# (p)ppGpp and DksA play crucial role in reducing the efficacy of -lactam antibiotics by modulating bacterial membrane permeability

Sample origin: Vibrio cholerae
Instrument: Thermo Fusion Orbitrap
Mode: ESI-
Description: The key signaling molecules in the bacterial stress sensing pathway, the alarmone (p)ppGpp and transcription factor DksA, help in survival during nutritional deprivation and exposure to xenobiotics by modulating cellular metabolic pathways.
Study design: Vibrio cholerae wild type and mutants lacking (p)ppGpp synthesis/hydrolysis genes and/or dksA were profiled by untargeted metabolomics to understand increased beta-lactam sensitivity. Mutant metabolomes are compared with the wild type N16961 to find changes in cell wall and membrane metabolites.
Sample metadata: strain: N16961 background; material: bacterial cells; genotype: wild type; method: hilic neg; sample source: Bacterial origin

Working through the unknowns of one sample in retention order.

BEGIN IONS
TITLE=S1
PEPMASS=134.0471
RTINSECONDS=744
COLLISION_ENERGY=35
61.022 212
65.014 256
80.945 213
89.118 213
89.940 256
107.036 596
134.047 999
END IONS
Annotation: Best ion formula, uncertain: C5H4N5-.

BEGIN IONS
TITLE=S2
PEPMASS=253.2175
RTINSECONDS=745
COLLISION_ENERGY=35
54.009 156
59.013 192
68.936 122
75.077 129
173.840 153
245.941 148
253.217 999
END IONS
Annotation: Best ion formula, uncertain: C16H29O2-.

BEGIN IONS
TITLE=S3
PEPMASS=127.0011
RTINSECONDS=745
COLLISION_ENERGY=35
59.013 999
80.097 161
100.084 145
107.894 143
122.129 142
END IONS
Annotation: Best ion formula, uncertain: C3H4NaO4-. Another ion of the same compound would help confirm this. Estimated probability 0.71.
Peaks:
  59.013 = C2H3O2- loss of CHNaO2

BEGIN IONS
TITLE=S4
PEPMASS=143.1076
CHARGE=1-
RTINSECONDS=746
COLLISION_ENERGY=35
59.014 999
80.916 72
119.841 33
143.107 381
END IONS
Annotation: Likely formula C8H16O2 ([M-H]-, ion C8H15O2-). Estimated probability 0.73.
Peaks:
  143.107 = C8H15O2- (precursor)
  59.014 = C2H3O2- loss of C6H12
Candidates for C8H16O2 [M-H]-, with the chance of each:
  Hexyl acetate, CCCCCCOC(C)=O, p=0.25
  other, p=0.75

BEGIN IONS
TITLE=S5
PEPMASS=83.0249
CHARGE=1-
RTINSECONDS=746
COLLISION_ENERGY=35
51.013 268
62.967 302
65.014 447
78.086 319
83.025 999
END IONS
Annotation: Best ion formula, uncertain: C3H3N2O-. This scan alone may not settle the call.

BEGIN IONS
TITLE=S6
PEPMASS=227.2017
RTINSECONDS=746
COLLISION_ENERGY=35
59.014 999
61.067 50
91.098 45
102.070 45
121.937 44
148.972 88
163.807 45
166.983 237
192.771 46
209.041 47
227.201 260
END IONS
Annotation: Likely formula C14H28O2 ([M-H]-, ion C14H27O2-). This scan alone may not settle the call. Estimated probability 0.74. The spectrum may be mixed.
Peaks:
  227.201 = C14H27O2- (precursor)
  59.014 = C2H3O2- loss of C12H24
Candidates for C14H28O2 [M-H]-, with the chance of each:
  Dodecyl acetate, CCCCCCCCCCCCOC(C)=O, p=0.22
  other, p=0.78

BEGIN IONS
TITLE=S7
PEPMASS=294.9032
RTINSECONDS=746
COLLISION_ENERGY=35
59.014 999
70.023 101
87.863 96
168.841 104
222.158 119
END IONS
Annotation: Likely salt cluster ion: C4H6O8ClK2-. This scan alone may not settle the call. Estimated probability 0.93.

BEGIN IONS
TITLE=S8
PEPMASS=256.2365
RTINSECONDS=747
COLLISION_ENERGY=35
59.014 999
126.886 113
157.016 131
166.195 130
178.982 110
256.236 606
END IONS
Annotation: Composition C16H31O2-; not identified further. What was isolated is the M+1 isotope of that ion. Estimated probability 0.97.

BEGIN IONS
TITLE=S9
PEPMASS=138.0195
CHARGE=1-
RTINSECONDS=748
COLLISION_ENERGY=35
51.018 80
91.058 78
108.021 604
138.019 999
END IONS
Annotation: Likely formula C6H5NO3 ([M-H]-, ion C6H4NO3-).

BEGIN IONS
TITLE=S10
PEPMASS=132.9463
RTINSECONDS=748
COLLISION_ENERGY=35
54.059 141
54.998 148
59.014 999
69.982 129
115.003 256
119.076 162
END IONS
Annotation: Unassigned.

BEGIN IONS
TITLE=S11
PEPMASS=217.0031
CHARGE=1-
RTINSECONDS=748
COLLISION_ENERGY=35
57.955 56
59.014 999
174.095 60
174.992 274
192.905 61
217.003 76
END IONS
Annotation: Mass differences fit C2H2O to 174.992. Ranked ion formulas (unconfirmed): C4H11O6P2-, score 0.14.

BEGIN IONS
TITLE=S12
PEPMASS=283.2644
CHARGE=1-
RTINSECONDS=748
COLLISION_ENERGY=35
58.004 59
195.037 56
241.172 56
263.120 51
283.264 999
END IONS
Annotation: Composition C18H35O2-; not identified further. This scan alone may not settle the call.

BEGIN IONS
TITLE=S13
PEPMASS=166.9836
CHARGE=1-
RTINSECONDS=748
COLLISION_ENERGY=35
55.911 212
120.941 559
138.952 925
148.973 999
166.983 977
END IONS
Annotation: Likely inorganic or metal-containing ion. This scan alone may not settle the call. Estimated probability 0.78.

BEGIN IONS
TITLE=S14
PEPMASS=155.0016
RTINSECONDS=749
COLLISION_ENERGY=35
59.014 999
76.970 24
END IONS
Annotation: Best ion formula, uncertain: C3H7O5S-. This spectrum alone may not be enough to confirm it. Estimated probability 0.80.
Peaks:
  59.014 = C2H3O2- loss of CH4O3S
Candidates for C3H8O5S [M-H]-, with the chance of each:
  LLQ, O=S(=O)(O)CC(O)CO, p=0.45
  2,2-dihydroxypropane-1-sulfonic acid, CC(O)(O)CS(=O)(=O)O, p=0.03
  other, p=0.52

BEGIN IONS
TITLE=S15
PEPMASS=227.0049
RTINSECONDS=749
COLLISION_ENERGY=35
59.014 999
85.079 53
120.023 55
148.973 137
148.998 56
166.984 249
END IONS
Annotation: Mass differences fit C2H4O2 to 166.984. Ranked ion formulas (unconfirmed): C6H11O5S2-, score 0.11.

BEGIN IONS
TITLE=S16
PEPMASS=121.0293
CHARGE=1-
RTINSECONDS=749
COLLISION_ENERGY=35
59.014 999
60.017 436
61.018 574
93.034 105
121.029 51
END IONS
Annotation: Likely formula C7H6O2 ([M-H]-, ion C7H5O2-).
